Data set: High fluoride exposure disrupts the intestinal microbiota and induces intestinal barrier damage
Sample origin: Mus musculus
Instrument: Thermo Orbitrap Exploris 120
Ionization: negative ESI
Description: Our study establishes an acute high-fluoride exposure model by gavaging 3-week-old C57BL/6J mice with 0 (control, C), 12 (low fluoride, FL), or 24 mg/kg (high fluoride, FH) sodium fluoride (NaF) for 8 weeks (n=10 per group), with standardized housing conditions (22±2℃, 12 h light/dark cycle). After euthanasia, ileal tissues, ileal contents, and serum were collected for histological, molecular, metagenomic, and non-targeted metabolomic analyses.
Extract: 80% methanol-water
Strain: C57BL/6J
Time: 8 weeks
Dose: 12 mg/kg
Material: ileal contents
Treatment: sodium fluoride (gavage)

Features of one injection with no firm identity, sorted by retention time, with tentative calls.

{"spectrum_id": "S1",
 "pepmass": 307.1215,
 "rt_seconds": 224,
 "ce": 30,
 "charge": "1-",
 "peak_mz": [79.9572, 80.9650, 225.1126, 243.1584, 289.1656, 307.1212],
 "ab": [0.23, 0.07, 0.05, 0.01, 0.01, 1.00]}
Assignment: C13H23O6S-; most likely C13H24O6S as [M-H]-. No structure assigned. Estimated probability 0.76.
Assigned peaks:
- 80.9650 = HO3S-
- 225.1126 = C12H17O4- (loss of CH6O2S)
- 307.1212 = C13H23O6S- precursor

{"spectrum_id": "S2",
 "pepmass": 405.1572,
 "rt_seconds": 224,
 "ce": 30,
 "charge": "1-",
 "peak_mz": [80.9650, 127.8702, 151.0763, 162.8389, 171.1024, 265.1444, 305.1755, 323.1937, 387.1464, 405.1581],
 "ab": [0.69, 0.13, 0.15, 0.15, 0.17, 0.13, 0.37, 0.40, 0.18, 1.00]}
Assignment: Tentative composition C18H29O8S-. Possibly formed in the source. Estimated probability 0.54.
Assigned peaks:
- 80.9650 = HO3S-
- 151.0763 = C9H11O2-
- 171.1024 = C9H15O3-
- 265.1444 = C15H21O4- (loss of C3H8O4S)
- 305.1755 = C18H25O4- (loss of H4O4S)
- 387.1464 = C18H27O7S- (loss of H2O)
- 405.1581 = C18H29O8S- precursor

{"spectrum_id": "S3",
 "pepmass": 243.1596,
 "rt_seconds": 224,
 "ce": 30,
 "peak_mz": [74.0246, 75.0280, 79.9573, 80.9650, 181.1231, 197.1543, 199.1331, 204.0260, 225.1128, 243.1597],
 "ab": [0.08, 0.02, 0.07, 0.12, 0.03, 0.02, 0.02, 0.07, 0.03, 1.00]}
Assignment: Tentative composition C13H23O4-. The spectrum may be mixed.

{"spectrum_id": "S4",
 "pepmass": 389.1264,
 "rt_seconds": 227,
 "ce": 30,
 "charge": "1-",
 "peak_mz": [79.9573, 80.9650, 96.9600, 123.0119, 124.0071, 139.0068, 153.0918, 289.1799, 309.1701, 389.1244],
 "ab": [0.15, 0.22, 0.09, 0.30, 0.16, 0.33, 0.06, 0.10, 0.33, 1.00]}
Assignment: Precursor loses SO3 to 309.1701. Candidate ion formulas, none certain: C17H25O8S- 0.68. Under C17H25O8S-: fragments: 309.1701 C17H25O5-, 153.0918 C9H13O2-, 139.0068 C3H7O4S-, 123.0119 C3H7O3S-, 96.9600 HO4S-, 80.9650 HO3S-.

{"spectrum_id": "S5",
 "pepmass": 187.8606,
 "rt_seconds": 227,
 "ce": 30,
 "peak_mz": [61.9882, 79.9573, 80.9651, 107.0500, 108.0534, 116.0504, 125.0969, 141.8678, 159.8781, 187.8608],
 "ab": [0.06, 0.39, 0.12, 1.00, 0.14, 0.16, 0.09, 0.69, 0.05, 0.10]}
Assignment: Reads as inorganic or metal-containing ion. A better scan would help confirm this. Estimated probability 0.78. The spectrum may be mixed.

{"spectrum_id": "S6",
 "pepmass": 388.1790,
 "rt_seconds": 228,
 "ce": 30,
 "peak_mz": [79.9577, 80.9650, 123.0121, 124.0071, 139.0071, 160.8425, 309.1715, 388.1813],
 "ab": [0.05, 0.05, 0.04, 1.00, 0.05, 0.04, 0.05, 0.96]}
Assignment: Candidate ion formulas, none certain: C18H30NO6S- 0.73. If right, neutral C18H31NO6S, [M-H]-. Under C18H30NO6S-: fragments: 139.0071 C3H7O4S-, 124.0071 C2H6NO3S-, 123.0121 C3H7O3S-, 80.9650 HO3S-.

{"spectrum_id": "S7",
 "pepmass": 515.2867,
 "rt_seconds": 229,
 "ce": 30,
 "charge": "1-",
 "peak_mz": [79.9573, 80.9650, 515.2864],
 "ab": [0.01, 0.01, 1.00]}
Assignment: Tentative composition C26H44NO7S-. The selected precursor is its M+1 isotope peak. Estimated probability 0.84.

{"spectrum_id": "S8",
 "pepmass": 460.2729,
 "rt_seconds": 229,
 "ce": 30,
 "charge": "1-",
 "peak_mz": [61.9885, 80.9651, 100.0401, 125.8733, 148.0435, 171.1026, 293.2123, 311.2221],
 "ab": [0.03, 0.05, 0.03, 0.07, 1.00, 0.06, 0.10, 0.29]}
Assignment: Candidate ion formulas, none certain: C23H42NO6S- 0.71. If right, neutral C23H43NO6S, [M-H]-. Under C23H42NO6S-: assigned ions: 311.2221 C18H31O4-, 293.2123 C18H29O3-, 171.1026 C9H15O3-, 148.0435 C5H10NO2S-, 80.9651 HO3S-.

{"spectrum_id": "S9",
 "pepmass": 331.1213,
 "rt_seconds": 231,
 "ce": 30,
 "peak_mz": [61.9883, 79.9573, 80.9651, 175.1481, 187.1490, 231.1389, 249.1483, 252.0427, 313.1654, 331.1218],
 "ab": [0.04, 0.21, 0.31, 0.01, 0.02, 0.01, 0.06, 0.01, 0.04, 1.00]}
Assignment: Candidate ion formulas, none certain: C15H23O6S- 0.34.

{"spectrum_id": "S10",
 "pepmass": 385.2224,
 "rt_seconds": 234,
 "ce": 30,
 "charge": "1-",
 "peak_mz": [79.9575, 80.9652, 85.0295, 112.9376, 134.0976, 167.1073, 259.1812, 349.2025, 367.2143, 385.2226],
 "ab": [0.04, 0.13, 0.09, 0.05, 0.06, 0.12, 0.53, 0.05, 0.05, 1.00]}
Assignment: Unassigned.

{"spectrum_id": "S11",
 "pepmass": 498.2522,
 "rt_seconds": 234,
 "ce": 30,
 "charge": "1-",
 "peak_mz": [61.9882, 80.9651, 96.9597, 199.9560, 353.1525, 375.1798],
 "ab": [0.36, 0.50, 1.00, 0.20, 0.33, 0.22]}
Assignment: Candidate ion formulas, none certain: C25H40NO7S- 0.54. Under C25H40NO7S-: fragments: 375.1798 C21H27O6-, 96.9597 HO4S-, 80.9651 HO3S-.

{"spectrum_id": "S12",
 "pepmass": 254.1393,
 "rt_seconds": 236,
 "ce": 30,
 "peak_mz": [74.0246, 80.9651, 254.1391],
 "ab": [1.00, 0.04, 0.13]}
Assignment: Tentative composition C13H20NO4-. Likely class: Carboxylic acids and derivatives. Estimated probability 0.81.
Assigned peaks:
- 74.0246 = C2H4NO2- (loss of C11H16O2)
- 254.1391 = C13H20NO4- precursor

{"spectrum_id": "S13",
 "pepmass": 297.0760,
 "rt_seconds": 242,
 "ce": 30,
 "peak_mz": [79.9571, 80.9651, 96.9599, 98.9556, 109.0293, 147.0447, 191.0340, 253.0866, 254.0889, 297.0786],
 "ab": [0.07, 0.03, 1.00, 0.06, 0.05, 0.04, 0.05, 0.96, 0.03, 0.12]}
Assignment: Precursor loses CO2 to 253.0866. Candidate ion formulas, none certain: C9H17N2O7S- 0.17. The spectrum may be mixed.

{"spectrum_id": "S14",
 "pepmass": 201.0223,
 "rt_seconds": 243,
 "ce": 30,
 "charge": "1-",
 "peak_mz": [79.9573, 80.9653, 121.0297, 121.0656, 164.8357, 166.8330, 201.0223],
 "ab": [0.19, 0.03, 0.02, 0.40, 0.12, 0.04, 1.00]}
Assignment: Precursor loses SO3 to 121.0656.

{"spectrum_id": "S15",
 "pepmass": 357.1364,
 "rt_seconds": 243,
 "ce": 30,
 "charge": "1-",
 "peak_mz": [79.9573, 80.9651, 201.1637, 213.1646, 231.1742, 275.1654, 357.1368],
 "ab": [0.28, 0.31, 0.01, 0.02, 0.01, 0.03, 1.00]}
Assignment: Candidate ion formulas, none certain: C17H25O6S- 0.44.
